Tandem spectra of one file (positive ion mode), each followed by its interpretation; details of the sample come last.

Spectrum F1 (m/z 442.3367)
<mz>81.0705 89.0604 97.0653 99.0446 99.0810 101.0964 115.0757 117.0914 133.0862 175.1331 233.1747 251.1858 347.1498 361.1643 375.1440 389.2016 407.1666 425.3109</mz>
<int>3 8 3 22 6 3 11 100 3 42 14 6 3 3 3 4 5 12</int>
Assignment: Tentatively PPG (7), CC(O)COC(C)COC(C)COC(C)COC(C)COC(C)COC(C)CO (C21H44O8, [M+NH4]+). Likely class: Organooxygen compounds. (p = 0.65). tR 254 s.
Candidates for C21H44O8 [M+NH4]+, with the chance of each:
  0.65 PPG (7), CC(O)COC(C)COC(C)COC(C)COC(C)COC(C)COC(C)CO
  0.04 CC(O)COCC(C)OCC(C)OCC(C)OCC(C)OCC(C)OCC(C)O
  0.31 none of these
Fragment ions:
  89.0604 C4H9O2+
  99.0446 C5H7O2+
  99.0810 C6H11O+
  115.0757 C6H11O2+
  117.0914 C6H13O2+
  175.1331 C9H19O3+
  233.1747 C12H25O4+
  251.1858 C12H27O5+ loss of C9H21NO3
  425.3109 C21H45O8+ loss of NH3

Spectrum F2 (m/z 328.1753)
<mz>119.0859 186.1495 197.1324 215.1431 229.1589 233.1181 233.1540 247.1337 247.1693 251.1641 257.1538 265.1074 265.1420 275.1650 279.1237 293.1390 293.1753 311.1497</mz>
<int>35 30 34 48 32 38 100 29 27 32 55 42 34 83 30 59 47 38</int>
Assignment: Tentative composition C16H26NO6+. (p = 0.86). tR 255 s.
Fragment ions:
  119.0859 C9H11+
  186.1495 C10H20NO2+ loss of C6H6O4
  197.1324 C15H17+ loss of CH9NO6
  215.1431 C15H19O+ loss of CH7NO5
  233.1181 C14H17O3+ loss of C2H9NO3
  233.1540 C15H21O2+ loss of CH5NO4
  247.1337 C15H19O3+ loss of CH7NO3
  251.1641 C15H23O3+ loss of CH3NO3
  265.1074 C14H17O5+ loss of C2H9NO
  279.1237 C15H19O5+ loss of CH7NO
  293.1390 C16H21O5+ loss of H2O + NH3
  311.1497 C16H23O6+ loss of NH3

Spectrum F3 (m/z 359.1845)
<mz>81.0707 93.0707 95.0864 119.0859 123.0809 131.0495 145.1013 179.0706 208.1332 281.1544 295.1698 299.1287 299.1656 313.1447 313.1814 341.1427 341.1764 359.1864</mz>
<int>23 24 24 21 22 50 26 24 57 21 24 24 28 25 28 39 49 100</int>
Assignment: Tentative composition C21H27O5+. (p = 0.84). tR 256 s.
Fragment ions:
  81.0707 C6H9+
  93.0707 C7H9+
  95.0864 C7H11+
  119.0859 C9H11+
  123.0809 C8H11O+
  131.0495 C9H7O+
  145.1013 C11H13+
  179.0706 C10H11O3+ loss of C11H16O2
  281.1544 C19H21O2+ loss of C2H6O3
  295.1698 C20H23O2+ loss of CH2O2 + H2O
  299.1287 C18H19O4+ loss of C3H8O
  299.1656 C19H23O3+ loss of C2H4O2
  313.1447 C19H21O4+ loss of C2H6O
  313.1814 C20H25O3+ loss of CH2O2
  341.1764 C21H25O4+ loss of H2O
  359.1864 C21H27O5+ (precursor)

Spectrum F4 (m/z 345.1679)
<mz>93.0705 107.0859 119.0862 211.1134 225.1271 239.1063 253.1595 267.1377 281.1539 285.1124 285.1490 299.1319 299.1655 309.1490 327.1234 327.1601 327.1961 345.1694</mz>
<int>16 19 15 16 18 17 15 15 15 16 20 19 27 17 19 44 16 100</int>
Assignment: Composition C20H25O5+; not identified further. A better scan would help confirm this. (p = 0.95). tR 256 s.
Fragment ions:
  93.0705 C7H9+
  107.0859 C8H11+
  119.0862 C9H11+
  211.1134 C15H15O+ loss of C5H10O4
  225.1271 C16H17O+ loss of C4H8O4
  239.1063 C16H15O2+ loss of C4H10O3
  253.1595 C18H21O+ loss of C2H4O4
  267.1377 C18H19O2+ loss of C2H6O3
  281.1539 C19H21O2+ loss of CH2O2 + H2O
  285.1124 C17H17O4+ loss of C3H8O
  285.1490 C18H21O3+ loss of C2H4O2
  299.1655 C19H23O3+ loss of CH2O2
  309.1490 C20H21O3+ loss of 2 H2O
  327.1601 C20H23O4+ loss of H2O
  345.1694 C20H25O5+ (precursor)

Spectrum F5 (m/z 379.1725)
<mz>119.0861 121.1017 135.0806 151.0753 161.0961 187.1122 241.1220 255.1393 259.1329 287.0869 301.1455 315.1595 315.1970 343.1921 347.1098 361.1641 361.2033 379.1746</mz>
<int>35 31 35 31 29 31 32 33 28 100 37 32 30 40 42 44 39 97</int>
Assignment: Precursor loses H2O to 361.1641. Fragments with one fitting formula: 121.1017 C9H13+, 119.0861 C9H11+. No formula scored well. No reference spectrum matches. tR 257 s.

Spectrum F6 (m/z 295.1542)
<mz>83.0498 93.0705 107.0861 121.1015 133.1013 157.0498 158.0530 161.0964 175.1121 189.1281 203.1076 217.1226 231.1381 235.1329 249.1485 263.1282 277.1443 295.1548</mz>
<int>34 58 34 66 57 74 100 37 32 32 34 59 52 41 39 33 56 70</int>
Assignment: Composition C16H23O5+; not identified further. A better scan would help confirm this. (p = 0.94). tR 258 s.
Fragment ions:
  83.0498 C5H7O+
  93.0705 C7H9+
  107.0861 C8H11+ loss of C8H12O5
  121.1015 C9H13+ loss of C7H10O5
  133.1013 C10H13+ loss of C6H10O5
  157.0498 C7H9O4+ loss of C9H14O
  161.0964 C11H13O+ loss of C5H10O4
  175.1121 C12H15O+ loss of C4H8O4
  189.1281 C13H17O+ loss of C3H6O4
  203.1076 C13H15O2+ loss of C3H8O3
  217.1226 C14H17O2+ loss of C2H6O3
  231.1381 C15H19O2+ loss of CH2O2 + H2O
  235.1329 C14H19O3+ loss of C2H4O2
  249.1485 C15H21O3+ loss of CH2O2
  263.1282 C15H19O4+ loss of CH4O
  277.1443 C16H21O4+ loss of H2O
  295.1548 C16H23O5+ (precursor)

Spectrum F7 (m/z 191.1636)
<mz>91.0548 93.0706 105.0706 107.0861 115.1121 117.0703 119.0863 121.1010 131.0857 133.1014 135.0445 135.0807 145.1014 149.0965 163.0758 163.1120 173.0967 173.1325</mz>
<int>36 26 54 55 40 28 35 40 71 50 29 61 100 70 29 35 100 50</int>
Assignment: Likely formula C10H22O3 ([M+H]+, ion C10H23O3+). tR 259 s.

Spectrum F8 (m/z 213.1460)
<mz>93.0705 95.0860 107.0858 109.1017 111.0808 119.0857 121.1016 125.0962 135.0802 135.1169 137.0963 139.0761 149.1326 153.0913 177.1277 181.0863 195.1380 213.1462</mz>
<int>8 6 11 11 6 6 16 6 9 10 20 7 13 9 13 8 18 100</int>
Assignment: Tentative composition C10H22NaO3+. Another ion of the same compound would help confirm this. tR 260 s.

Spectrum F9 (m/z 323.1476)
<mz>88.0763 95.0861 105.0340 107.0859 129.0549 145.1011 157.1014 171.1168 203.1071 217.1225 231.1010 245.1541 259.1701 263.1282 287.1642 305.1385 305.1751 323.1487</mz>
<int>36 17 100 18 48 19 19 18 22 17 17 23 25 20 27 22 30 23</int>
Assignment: Likely formula C17H22O6 ([M+H]+, ion C17H23O6+). A better scan would help confirm this. (p = 0.73). tR 261 s.
Fragment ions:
  95.0861 C7H11+
  105.0340 C7H5O+
  107.0859 C8H11+
  129.0549 C6H9O3+ loss of C11H14O3
  145.1011 C11H13+ loss of C6H10O6
  157.1014 C12H13+ loss of C5H10O6
  171.1168 C13H15+ loss of C4H8O6
  203.1071 C13H15O2+ loss of C4H8O4
  217.1225 C14H17O2+ loss of C3H6O4
  245.1541 C16H21O2+ loss of CH2O4
  263.1282 C15H19O4+ loss of C2H4O2
  305.1385 C17H21O5+ loss of H2O
  323.1487 C17H23O6+ (precursor)

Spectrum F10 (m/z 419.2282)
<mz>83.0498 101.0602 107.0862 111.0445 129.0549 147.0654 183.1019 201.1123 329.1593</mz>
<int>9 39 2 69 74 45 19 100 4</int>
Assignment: Tentatively (AA-BD)2 linear, O=C(O)CCCCC(=O)OCCCCOC(=O)CCCCC(=O)OCCCCO (C20H34O9, [M+H]+). Likely class: Hydroxy acids and derivatives. (p = 0.61). tR 261 s.
Candidates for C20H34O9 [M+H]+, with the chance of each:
  0.61 (AA-BD)2 linear, O=C(O)CCCCC(=O)OCCCCOC(=O)CCCCC(=O)OCCCCO
  0.39 none of these
Fragment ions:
  83.0498 C5H7O+
  101.0602 C5H9O2+
  111.0445 C6H7O2+
  129.0549 C6H9O3+
  147.0654 C6H11O4+
  183.1019 C10H15O3+
  201.1123 C10H17O4+

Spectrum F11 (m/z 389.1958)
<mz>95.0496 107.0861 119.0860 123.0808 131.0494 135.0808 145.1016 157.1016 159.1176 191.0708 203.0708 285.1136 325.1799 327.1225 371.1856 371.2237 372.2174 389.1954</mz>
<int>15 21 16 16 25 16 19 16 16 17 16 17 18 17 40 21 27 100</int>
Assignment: Likely Quassin, COC1=CC(C)C2CC3OC(=O)CC4C(C)=C(OC)C(=O)C(C2(C)C1=O)C34C (C22H28O6, [M+H]+). (p = 0.77). tR 265 s.
Candidates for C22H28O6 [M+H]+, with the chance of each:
  0.77 Quassin, COC1=CC(C)C2CC3OC(=O)CC4C(C)=C(OC)C(=O)C(C2(C)C1=O)C34C
  0.04 COC1=CC(C)C2CC3OC(=O)C=C4C(C)C5OCOC5C(C43C)C2(C)C1=O
  0.19 none of these
Fragment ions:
  95.0496 C6H7O+
  107.0861 C8H11+
  119.0860 C9H11+
  123.0808 C8H11O+
  131.0494 C9H7O+
  135.0808 C9H11O+
  145.1016 C11H13+
  157.1016 C12H13+
  159.1176 C12H15+
  191.0708 C11H11O3+ loss of C11H18O3
  203.0708 C12H11O3+ loss of C10H18O3
  285.1136 C17H17O4+ loss of C5H12O2
  325.1799 C21H25O3+ loss of CH2O2 + H2O
  327.1225 C19H19O5+ loss of C3H10O
  371.1856 C22H27O5+ loss of H2O
  389.1954 C22H29O6+ (precursor)

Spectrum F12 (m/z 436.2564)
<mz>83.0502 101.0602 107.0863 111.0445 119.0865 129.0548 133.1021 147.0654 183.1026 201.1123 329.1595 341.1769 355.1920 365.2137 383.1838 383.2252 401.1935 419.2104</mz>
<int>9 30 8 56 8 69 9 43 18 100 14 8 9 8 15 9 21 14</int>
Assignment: Likely (AA-BD)2 linear, O=C(O)CCCCC(=O)OCCCCOC(=O)CCCCC(=O)OCCCCO (C20H34O9, [M+NH4]+). (p = 0.75). tR 266 s.
Candidates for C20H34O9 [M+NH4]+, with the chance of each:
  0.75 (AA-BD)2 linear, O=C(O)CCCCC(=O)OCCCCOC(=O)CCCCC(=O)OCCCCO
  0.25 none of these
Fragment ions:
  83.0502 C5H7O+
  101.0602 C5H9O2+
  107.0863 C8H11+
  111.0445 C6H7O2+
  119.0865 C9H11+
  129.0548 C6H9O3+
  133.1021 C10H13+
  147.0654 C6H11O4+
  183.1026 C10H15O3+
  201.1123 C10H17O4+

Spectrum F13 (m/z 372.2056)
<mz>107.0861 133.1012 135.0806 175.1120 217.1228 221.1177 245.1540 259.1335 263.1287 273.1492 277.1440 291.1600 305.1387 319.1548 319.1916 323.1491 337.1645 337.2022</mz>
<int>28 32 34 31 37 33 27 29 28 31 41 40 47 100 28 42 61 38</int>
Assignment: Fragments with one fitting formula: 133.1012 C10H13+, 107.0861 C8H11+. No formula scored well. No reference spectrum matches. tR 266 s.

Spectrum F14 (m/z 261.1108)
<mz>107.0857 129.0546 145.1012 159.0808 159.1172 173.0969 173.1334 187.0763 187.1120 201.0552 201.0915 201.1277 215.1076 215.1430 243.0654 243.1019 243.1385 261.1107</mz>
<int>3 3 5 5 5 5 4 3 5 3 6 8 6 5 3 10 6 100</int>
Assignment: Likely formula C13H18O4 ([M+Na]+, ion C13H18NaO4+). (p = 0.79). tR 267 s.
Fragment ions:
  107.0857 C8H11+ loss of C5H7NaO4
  129.0546 C6H9O3+ loss of C7H9NaO
  145.1012 C11H13+ loss of C2H5NaO4
  159.0808 C11H11O+ loss of C2H7NaO3
  159.1172 C12H15+ loss of CH3NaO4
  173.0969 C12H13O+ loss of CH5NaO3
  187.0763 C12H11O2+ loss of CH7NaO2
  187.1120 C13H15O+ loss of H3NaO3
  201.0915 C13H13O2+ loss of H5NaO2
  261.1107 C13H18NaO4+ (precursor)

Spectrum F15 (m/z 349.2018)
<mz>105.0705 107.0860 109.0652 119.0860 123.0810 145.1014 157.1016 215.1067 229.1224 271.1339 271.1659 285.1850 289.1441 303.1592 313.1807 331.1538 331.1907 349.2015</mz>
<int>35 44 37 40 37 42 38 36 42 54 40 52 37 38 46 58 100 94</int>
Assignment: Likely formula C20H28O5 ([M+H]+, ion C20H29O5+). (p = 0.86). tR 267 s.
Fragment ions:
  105.0705 C8H9+
  107.0860 C8H11+
  109.0652 C7H9O+
  119.0860 C9H11+
  123.0810 C8H11O+
  145.1014 C11H13+
  157.1016 C12H13+ loss of C8H16O5
  215.1067 C14H15O2+ loss of C6H14O3
  229.1224 C15H17O2+ loss of C5H12O3
  271.1339 C17H19O3+ loss of C3H10O2
  285.1850 C19H25O2+ loss of CH2O2 + H2O
  289.1441 C17H21O4+ loss of C3H8O
  303.1592 C18H23O4+ loss of C2H6O
  313.1807 C20H25O3+ loss of 2 H2O
  331.1907 C20H27O4+ loss of H2O
  349.2015 C20H29O5+ (precursor)

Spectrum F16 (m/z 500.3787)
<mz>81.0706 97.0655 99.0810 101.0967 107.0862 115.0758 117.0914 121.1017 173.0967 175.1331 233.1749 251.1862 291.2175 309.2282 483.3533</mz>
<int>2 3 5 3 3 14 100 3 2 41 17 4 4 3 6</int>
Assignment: Tentatively PPG (8), CC(O)COC(C)COC(C)COC(C)COC(C)COC(C)COC(C)COC(C)CO (C24H50O9, [M+NH4]+). Likely class: Organooxygen compounds. (p = 0.64). tR 269 s.
Candidates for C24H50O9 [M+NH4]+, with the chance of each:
  0.64 PPG (8), CC(O)COC(C)COC(C)COC(C)COC(C)COC(C)COC(C)COC(C)CO
  0.05 OCCCOCCCOCCCOCCCOCCCOCCCOCCCOCCCO
  0.04 CC(O)COC(C)COC(C)COC(C)COCC(C)OCC(C)OCC(C)OCC(C)O
  0.27 none of these
Fragment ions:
  99.0810 C6H11O+
  115.0758 C6H11O2+
  117.0914 C6H13O2+
  175.1331 C9H19O3+
  233.1749 C12H25O4+
  251.1862 C12H27O5+
  483.3533 C24H51O9+ loss of NH3

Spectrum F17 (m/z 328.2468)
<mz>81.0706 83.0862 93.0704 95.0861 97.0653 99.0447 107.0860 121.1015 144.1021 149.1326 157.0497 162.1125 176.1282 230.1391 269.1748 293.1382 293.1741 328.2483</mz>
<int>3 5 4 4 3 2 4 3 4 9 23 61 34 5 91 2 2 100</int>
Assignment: Likely formula C18H34NO4 ([M]+, ion C18H34NO4+). (p = 0.82). tR 271 s.
Fragment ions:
  83.0862 C6H11+
  93.0704 C7H9+
  95.0861 C7H11+
  107.0860 C8H11+
  144.1021 C7H14NO2+ loss of C11H20O2
  149.1326 C11H17+ loss of C7H17NO4
  157.0497 C7H9O4+ loss of C11H25N
  162.1125 C7H16NO3+ loss of C11H18O
  176.1282 C8H18NO3+ loss of C10H16O
  230.1391 C11H20NO4+ loss of C7H14
  269.1748 C15H25O4+ loss of C3H9N
  328.2483 C18H34NO4+ (precursor)

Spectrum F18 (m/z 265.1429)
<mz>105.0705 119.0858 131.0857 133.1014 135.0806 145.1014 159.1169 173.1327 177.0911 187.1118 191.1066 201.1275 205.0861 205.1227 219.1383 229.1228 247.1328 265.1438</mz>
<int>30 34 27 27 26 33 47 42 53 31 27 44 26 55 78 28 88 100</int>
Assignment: [M+H]+ of C15H20O4; a weak lead is CC(C(=O)O)=C1CCC2(C)CCC(=O)C(C)C2C1=O or something close to it. (p = 0.53). tR 271 s.
Fragment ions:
  105.0705 C8H9+ loss of C7H12O4
  119.0858 C9H11+ loss of C6H10O4
  131.0857 C10H11+ loss of C5H10O4
  133.1014 C10H13+ loss of C5H8O4
  135.0806 C9H11O+ loss of C6H10O3
  145.1014 C11H13+ loss of C4H8O4
  159.1169 C12H15+ loss of C3H6O4
  173.1327 C13H17+ loss of C2H4O4
  177.0911 C11H13O2+ loss of C4H8O2
  187.1118 C13H15O+ loss of C2H6O3
  191.1066 C12H15O2+ loss of C3H6O2
  201.1275 C14H17O+ loss of CH2O2 + H2O
  205.0861 C12H13O3+ loss of C3H8O
  205.1227 C13H17O2+ loss of C2H4O2
  219.1383 C14H19O2+ loss of CH2O2
  229.1228 C15H17O2+ loss of 2 H2O
  247.1328 C15H19O3+ loss of H2O
  265.1438 C15H21O4+ (precursor)

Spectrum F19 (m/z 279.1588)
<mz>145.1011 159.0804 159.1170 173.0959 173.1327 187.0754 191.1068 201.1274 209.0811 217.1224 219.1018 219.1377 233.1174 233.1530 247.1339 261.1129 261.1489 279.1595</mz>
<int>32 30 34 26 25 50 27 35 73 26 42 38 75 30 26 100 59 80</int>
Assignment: Composition C16H23O4+; not identified further. (p = 0.99). tR 271 s.
Fragment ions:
  145.1011 C11H13+ loss of C5H10O4
  159.0804 C11H11O+ loss of C5H12O3
  159.1170 C12H15+ loss of C4H8O4
  173.0959 C12H13O+ loss of C4H10O3
  173.1327 C13H17+ loss of C3H6O4
  191.1068 C12H15O2+ loss of C4H8O2
  201.1274 C14H17O+ loss of C2H6O3
  209.0811 C11H13O4+ loss of C5H10
  217.1224 C14H17O2+ loss of C2H6O2
  219.1018 C13H15O3+ loss of C3H8O
  219.1377 C14H19O2+ loss of C2H4O2
  233.1174 C14H17O3+ loss of C2H6O
  247.1339 C15H19O3+ loss of CH4O
  261.1489 C16H21O3+ loss of H2O
  279.1595 C16H23O4+ (precursor)

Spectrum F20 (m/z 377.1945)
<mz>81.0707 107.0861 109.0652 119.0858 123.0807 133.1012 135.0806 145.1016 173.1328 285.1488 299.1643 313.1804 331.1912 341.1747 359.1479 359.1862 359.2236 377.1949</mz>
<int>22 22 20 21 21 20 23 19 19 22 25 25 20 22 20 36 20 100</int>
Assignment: Likely formula C21H28O6 ([M+H]+, ion C21H29O6+). Likely class: Prenol lipids. (p = 0.88). tR 272 s.
Fragment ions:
  81.0707 C6H9+
  107.0861 C8H11+
  109.0652 C7H9O+
  119.0858 C9H11+
  123.0807 C8H11O+
  133.1012 C10H13+
  135.0806 C9H11O+
  145.1016 C11H13+
  173.1328 C13H17+
  285.1488 C18H21O3+ loss of C3H8O3
  299.1643 C19H23O3+ loss of C2H6O3
  313.1804 C20H25O3+ loss of CH2O2 + H2O
  331.1912 C20H27O4+ loss of CH2O2
  341.1747 C21H25O4+ loss of 2 H2O
  359.1862 C21H27O5+ loss of H2O
  377.1949 C21H29O6+ (precursor)

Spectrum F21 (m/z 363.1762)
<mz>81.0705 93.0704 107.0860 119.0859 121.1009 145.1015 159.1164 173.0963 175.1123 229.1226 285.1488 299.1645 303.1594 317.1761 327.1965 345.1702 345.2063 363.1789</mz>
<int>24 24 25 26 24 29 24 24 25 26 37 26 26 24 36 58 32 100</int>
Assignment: Likely formula C18H28O6 ([M+Na]+, ion C18H28NaO6+). A better scan would help confirm this. (p = 0.84). tR 273 s.
Fragment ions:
  81.0705 C6H9+
  93.0704 C7H9+
  107.0860 C8H11+
  119.0859 C9H11+
  121.1009 C9H13+
  145.1015 C11H13+
  173.0963 C12H13O+ loss of C6H15NaO5
  175.1123 C12H15O+ loss of C6H13NaO5
  229.1226 C15H17O2+ loss of C3H11NaO4
  299.1645 C17H24NaO3+ loss of CH2O2 + H2O
  345.1702 C18H26NaO5+ loss of H2O
  363.1789 C18H28NaO6+ (precursor)

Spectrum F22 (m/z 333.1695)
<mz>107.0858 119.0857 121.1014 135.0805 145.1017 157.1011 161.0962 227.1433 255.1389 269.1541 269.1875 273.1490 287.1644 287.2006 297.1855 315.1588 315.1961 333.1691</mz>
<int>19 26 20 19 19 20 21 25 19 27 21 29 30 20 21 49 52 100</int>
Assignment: Composition C19H25O5+; not identified further. (p = 1.00). tR 274 s.
Fragment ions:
  107.0858 C8H11+
  119.0857 C9H11+
  121.1014 C9H13+
  135.0805 C9H11O+ loss of C10H14O4
  145.1017 C11H13+ loss of C8H12O5
  157.1011 C12H13+ loss of C7H12O5
  161.0962 C11H13O+ loss of C8H12O4
  227.1433 C16H19O+ loss of C3H6O4
  255.1389 C17H19O2+ loss of C2H6O3
  269.1541 C18H21O2+ loss of CH2O2 + H2O
  273.1490 C17H21O3+ loss of C2H4O2
  287.1644 C18H23O3+ loss of CH2O2
  315.1588 C19H23O4+ loss of H2O
  333.1691 C19H25O5+ (precursor)

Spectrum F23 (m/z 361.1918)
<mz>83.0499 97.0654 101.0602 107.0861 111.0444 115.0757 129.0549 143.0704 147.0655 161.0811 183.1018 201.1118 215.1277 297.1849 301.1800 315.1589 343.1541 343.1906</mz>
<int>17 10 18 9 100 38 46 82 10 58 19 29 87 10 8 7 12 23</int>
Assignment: Tentative composition C21H27O5+. What was isolated is the M+2 isotope of that ion. (p = 0.53). tR 275 s.

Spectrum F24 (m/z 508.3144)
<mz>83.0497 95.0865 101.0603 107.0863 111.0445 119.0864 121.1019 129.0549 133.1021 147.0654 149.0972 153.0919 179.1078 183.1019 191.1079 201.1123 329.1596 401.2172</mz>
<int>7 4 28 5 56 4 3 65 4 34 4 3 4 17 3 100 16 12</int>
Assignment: Likely O=C(CCCCC(=O)OCCCCOC(=O)CCCCC(=O)OCCCCO)OCCCCO (C24H42O10, [M+NH4]+). Likely class: Carboxylic acids and derivatives. (p = 0.76). tR 275 s.
Candidates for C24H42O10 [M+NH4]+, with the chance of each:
  0.76 O=C(CCCCC(=O)OCCCCOC(=O)CCCCC(=O)OCCCCO)OCCCCO
  0.24 none of these
Fragment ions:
  83.0497 C5H7O+
  95.0865 C7H11+
  101.0603 C5H9O2+
  107.0863 C8H11+
  111.0445 C6H7O2+
  129.0549 C6H9O3+
  133.1021 C10H13+
  147.0654 C6H11O4+
  149.0972 C10H13O+
  183.1019 C10H15O3+
  201.1123 C10H17O4+

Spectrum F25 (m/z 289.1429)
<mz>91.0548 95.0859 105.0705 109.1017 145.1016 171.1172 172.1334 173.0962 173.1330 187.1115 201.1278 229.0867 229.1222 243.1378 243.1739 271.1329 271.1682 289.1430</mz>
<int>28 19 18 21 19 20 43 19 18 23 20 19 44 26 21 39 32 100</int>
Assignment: Composition C17H21O4+; not identified further. A better scan would help confirm this. (p = 0.93). tR 276 s.
Fragment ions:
  91.0548 C7H7+ loss of C10H14O4
  95.0859 C7H11+ loss of C10H10O4
  105.0705 C8H9+ loss of C9H12O4
  109.1017 C8H13+ loss of C9H8O4
  145.1016 C11H13+ loss of C6H8O4
  171.1172 C13H15+ loss of C4H6O4
  173.0962 C12H13O+ loss of C5H8O3
  173.1330 C13H17+ loss of C4H4O4
  187.1115 C13H15O+ loss of C4H6O3
  201.1278 C14H17O+ loss of C3H4O3
  229.0867 C14H13O3+ loss of C3H8O
  229.1222 C15H17O2+ loss of C2H4O2
  243.1378 C16H19O2+ loss of CH2O2
  271.1329 C17H19O3+ loss of H2O
  289.1430 C17H21O4+ (precursor)

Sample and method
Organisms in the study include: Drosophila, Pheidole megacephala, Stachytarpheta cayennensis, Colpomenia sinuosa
Acquired on: Q Exactive
Latitude and longitude as deposited: 21.62 N, 158.02 W
Extract: methanol (100%)
Material: seawater dissolved organic matter
Method: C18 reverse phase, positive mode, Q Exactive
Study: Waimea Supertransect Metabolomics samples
